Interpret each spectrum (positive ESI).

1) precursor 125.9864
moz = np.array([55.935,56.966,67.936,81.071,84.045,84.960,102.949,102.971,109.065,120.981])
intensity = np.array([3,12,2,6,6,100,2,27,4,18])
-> Probably not a sample metabolite as such: calcium adduct ion, CaC3H4NO2+. (p = 0.65). Elutes at 126 s.

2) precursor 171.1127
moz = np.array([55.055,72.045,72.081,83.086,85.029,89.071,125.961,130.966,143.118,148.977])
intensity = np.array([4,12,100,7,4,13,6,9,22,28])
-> Losses from the precursor: CO to 143.118. Assigned ions: 143.118 C7H15N2O+, 89.071 C3H9N2O+, 85.029 C4H5O2+, 83.086 C6H11+, 72.081 C4H10N+, 72.045 C3H6NO+. Likely formula C8H14N2O2 ([M+H]+, ion C8H15N2O2+). Class: Carboxylic acids and derivatives. (p = 0.86). Elutes at 126 s.
Candidates for C8H14N2O2 [M+H]+, with the chance of each: 0.35 2-methyl-5-propan-2-yl-2,5-dihydropyrazine-3,6-diol, CC1N=C(O)C(C(C)C)N=C1O; 0.65 something else

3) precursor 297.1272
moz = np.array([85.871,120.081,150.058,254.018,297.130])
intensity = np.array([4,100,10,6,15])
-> [M+H]+ of C14H20N2O3S; probably H-Phe-Met-OH, CSCCC(NC(=O)C(N)Cc1ccccc1)C(=O)O or a near isomer. Class: Carboxylic acids and derivatives. A better scan would help confirm this. (p = 0.85). Elutes at 129 s.
Candidates for C14H20N2O3S [M+H]+, with the chance of each: 0.85 H-Phe-Met-OH, CSCCC(NC(=O)C(N)Cc1ccccc1)C(=O)O; 0.15 something else

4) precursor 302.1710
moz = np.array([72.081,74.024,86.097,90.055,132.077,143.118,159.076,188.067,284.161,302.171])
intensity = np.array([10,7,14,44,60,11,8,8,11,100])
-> Losses from the precursor: H2O to 284.161. Ion formula probably C13H24N3O5+. The call may need more than this one scan. (p = 0.81). Elutes at 131 s.
Candidates for C13H23N3O5 [M+H]+, with the chance of each: 0.32 Pro-Val-Ser, CC(C)C(NC(=O)C1CCCN1)C(=O)NC(CO)C(=O)O; 0.68 something else

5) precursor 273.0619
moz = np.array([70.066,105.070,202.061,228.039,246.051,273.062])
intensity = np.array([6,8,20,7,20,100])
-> Losses from the precursor: HCN to 246.051. Ion formula probably C12H9N4O4+. A better scan would help confirm this. (p = 0.76). Elutes at 135 s.
Candidates for C12H8N4O4 [M+H]+, with the chance of each: 0.07 10-methyl-2,4-dioxobenzo[g]pteridine-7-carboxylic acid, Cn1c2nc(=O)[nH]c(=O)c-2nc2cc(C(=O)O)ccc21; 0.04 8-methyl-2,4-dioxo-1H-benzo[g]pteridine-7-carboxylic acid, Cc1cc2nc3[nH]c(=O)[nH]c(=O)c3nc2cc1C(=O)O; 0.03 7-methyl-2,4-dioxo-1H-benzo[g]pteridine-8-carboxylic acid, Cc1cc2nc3c(=O)[nH]c(=O)[nH]c3nc2cc1C(=O)O; 0.86 something else

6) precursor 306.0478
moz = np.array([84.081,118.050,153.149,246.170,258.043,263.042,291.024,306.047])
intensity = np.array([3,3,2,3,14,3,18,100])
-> Losses from the precursor: HNCO to 263.042. Small ions: 118.050 C4H8NO3+. Formula: undetermined. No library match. Elutes at 135 s.

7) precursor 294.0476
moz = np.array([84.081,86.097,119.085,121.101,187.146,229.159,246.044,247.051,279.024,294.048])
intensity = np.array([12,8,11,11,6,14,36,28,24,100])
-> Losses from the precursor: CH4S to 246.044. Small ions: 86.097 C5H12N+, 84.081 C5H10N+. Often a marker: 86.097 (leucine or isoleucine immonium), 84.081 (lysine or pipecolate immonium); isomers are possible. Formula: undetermined. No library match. Elutes at 136 s.

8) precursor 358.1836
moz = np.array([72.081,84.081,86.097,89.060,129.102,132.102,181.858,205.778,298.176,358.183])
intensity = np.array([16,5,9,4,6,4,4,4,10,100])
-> Small ions: 129.102 C6H13N2O+, 86.097 C5H12N+, 84.081 C5H10N+. Often a marker: 86.097 (leucine or isoleucine immonium), 84.081 (lysine or pipecolate immonium); isomers are possible. Formula: undetermined. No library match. Elutes at 136 s.

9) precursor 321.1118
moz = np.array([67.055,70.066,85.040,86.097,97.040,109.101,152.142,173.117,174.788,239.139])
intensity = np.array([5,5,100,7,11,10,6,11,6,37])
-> Small ions: 109.101 C8H13+, 97.040 C4H5N2O+, 85.040 C3H5N2O+. Tentative formulas, best first: C12H21N2O6S+ 0.12. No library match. Elutes at 137 s.

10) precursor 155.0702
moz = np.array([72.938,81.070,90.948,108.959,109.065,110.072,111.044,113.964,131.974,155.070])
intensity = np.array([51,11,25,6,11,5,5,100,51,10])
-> Losses from the precursor: CH2O2 to 109.065, C2H2O3 to 81.070. Fragment formulas: 111.044 C6H7O2+, 109.065 C7H9O+, 81.070 C6H9+. Ion formula C8H11O3+; adduct and structure open. Some main peaks are unassigned, so the spectrum may be mixed. Elutes at 137 s.

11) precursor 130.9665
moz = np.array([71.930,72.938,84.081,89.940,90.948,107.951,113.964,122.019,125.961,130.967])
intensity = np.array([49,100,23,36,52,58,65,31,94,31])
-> Likely inorganic or metal-containing ion. (p = 0.80). Elutes at 138 s.

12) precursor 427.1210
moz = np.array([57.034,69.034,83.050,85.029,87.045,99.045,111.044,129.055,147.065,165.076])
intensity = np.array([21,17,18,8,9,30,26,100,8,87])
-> Tentative formulas, best first: C17H24NaO11+ 0.57. If right, neutral C17H24O11, [M+Na]+. If C17H24NaO11+: fragment formulas: 165.076 C6H13O5+, 129.055 C6H9O3+, 99.045 C5H7O2+. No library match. Elutes at 140 s.

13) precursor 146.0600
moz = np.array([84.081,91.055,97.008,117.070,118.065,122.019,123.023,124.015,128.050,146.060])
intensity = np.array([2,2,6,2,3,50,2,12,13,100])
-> Losses from the precursor: H2O to 128.050. Fragments: 128.050 C9H6N+, 118.065 C8H8N+, 91.055 C7H7+. Ion formula C9H8NO+; adduct and structure open. Elutes at 140 s.

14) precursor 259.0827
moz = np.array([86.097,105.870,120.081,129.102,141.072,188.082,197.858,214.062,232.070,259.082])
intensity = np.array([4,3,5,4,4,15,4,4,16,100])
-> Losses from the precursor: CH3NO to 214.062. Ion formula C12H11N4O3+; adduct and structure open. A better scan would help confirm this. Elutes at 140 s.

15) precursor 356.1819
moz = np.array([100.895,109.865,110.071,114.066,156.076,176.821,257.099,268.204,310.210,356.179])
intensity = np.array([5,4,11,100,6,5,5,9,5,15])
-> Small ions: 114.066 C4H8N3O+, 110.071 C5H8N3+. Formula: undetermined. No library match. Elutes at 141 s.

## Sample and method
Organism or sample type: Rattus norvegicus
MS platform: Q Exactive
Run details: material: feces; time: time point 2; strain: Sprague Dawley; method: C18 reverse phase, positive mode, Q Exactive; latitude and longitude as deposited: 42.06 N, 87.67 W; treatment: control diet; extract: methanol-water methanol-water (1:1)
Study: ONR Primary - Stool and Plasma
Keywords: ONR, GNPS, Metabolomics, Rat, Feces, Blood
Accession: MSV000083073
